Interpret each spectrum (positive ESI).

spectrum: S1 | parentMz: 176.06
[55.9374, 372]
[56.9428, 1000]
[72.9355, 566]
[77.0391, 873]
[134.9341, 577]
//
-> Reads as inorganic or metal-containing ion. A better scan would help confirm this. Confidence 0.78. RT 11.9 min.

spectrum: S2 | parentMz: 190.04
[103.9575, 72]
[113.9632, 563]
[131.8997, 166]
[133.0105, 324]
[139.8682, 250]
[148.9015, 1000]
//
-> Reads as inorganic or metal-containing ion. A better scan would help confirm this. Confidence 0.78. RT 11.9 min.

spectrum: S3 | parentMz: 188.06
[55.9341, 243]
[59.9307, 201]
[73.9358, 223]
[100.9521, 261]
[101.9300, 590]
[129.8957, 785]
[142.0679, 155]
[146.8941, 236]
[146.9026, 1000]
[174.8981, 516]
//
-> Reads as inorganic or metal-containing ion. A better scan would help confirm this. Confidence 0.78. RT 11.9 min.

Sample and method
Mass spectrometer: ABI Sciex 5600 TripleTOF
Run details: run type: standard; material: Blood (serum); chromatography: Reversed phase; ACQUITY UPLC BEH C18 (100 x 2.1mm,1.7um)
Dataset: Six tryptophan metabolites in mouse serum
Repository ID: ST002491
